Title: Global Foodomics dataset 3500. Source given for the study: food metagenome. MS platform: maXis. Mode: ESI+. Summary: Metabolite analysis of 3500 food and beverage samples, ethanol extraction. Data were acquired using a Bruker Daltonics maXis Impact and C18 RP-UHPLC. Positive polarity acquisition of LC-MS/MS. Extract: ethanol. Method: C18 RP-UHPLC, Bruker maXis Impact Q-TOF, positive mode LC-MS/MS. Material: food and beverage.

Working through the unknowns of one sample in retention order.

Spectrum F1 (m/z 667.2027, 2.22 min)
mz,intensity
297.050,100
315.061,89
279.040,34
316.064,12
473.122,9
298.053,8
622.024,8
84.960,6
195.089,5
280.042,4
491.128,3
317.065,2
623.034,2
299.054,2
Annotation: Candidate ion formulas, none certain: C32H37ClN2NaO10+ (86% of fragment height).

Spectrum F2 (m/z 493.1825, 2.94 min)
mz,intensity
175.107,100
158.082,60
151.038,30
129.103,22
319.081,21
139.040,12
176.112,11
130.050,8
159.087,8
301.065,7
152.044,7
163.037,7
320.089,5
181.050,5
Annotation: Low-mass fragments fit 158.082 C7H12NO3+, 139.040 C7H7O3+, 130.050 C5H8NO3+.

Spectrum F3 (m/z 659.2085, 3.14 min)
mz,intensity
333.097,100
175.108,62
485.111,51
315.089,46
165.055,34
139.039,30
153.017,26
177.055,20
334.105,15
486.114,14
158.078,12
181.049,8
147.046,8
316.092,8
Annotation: Ion formula probably C31H35N2O14+. Confidence 0.74.
Assigned peaks: 334.105: C17H18O7+• | 333.097: C17H17O7+ | 315.089: C20H13NO3+• | 181.049: C9H9O4+ | 177.055: C10H9O3+ | 175.108: C7H15N2O3+ | 165.055: C9H9O3+ | 139.039: C7H7O3+

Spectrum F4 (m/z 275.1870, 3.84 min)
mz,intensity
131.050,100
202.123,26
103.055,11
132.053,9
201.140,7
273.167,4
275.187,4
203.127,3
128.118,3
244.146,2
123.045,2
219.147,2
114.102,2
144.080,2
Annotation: C15H23N4O+; most likely C15H22N4O as [M+H]+. No structure assigned. Likely class: Cinnamic acids and derivatives. Confidence 0.90.
Structure candidates for C15H22N4O [M+H]+, most likely first: 19% CNC(=N)NCCCCNC(=O)C=Cc1ccccc1 (in silico) | 81% something else
Assigned peaks: 275.187: precursor | 202.123: C13H16NO+ (loss of C2H7N3) | 131.050: C9H7O+ | 103.055: C8H7+

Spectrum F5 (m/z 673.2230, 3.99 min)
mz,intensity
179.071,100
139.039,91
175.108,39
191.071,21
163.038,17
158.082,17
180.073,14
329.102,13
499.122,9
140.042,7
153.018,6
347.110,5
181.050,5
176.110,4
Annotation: Low-mass fragments fit 158.082 C7H12NO3+, 139.039 C7H7O3+.

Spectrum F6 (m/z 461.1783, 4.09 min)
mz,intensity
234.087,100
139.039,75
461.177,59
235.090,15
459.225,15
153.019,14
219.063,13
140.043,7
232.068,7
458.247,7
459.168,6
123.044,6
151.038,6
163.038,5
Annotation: Ion formula probably C22H30NaO9+. Confidence 0.56.
Structure candidates for C22H30O9 [M+Na]+, most likely first: 13% COc1cc(C(O)C(CO)Oc2c(OC)cc(CCCO)cc2OC)cc(OC)c1O | 3% COc1cc(O)cc(C(OC)C(CO)Oc2c(OC)cc(CC(O)CO)cc2OC)c1 | 84% something else
Assigned peaks: 461.177: precursor | 234.087: C11H15NaO4+• | 219.063: C10H12NaO4+ | 153.019: C7H5O4+ | 151.038: C8H7O3+ | 139.039: C7H7O3+ | 123.044: C7H7O2+

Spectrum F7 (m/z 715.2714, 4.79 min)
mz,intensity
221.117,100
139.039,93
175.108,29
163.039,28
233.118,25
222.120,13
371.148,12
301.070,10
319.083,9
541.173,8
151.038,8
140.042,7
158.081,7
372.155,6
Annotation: Low-mass fragments fit 158.081 C7H12NO3+, 139.039 C7H7O3+.

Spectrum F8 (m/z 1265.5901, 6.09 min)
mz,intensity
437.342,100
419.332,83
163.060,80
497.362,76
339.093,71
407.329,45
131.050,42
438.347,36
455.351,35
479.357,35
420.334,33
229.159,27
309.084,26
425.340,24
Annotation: Tentatively CC(=O)OC1C(OC(=O)C=Cc2ccccc2)C(C)(C)CC2C3=CCC4C5(C)CCC(OC6OC(C(=O)O)C(O)C(OC7OCC(O)C(O)C7OC7OCC(O)C(O)C7O)C6OC6OC(CO)C(O)C(O)C6O)C(C)(C)C5CCC4(C)C3(C)CC(O)C21CO or a related isomer (C63H92O26, [M+H]+). Likely class: Prenol lipids. Confidence 0.52.
Assigned peaks: 497.362: C32H49O4+ | 479.357: C25H51O8+ | 455.351: C30H47O3+ | 437.342: C30H45O2+ | 425.340: C29H45O2+ | 419.332: C30H43O+ | 339.093: C12H19O11+ | 229.159: C16H21O+ | 163.060: C6H11O5+ | 131.050: C9H7O+
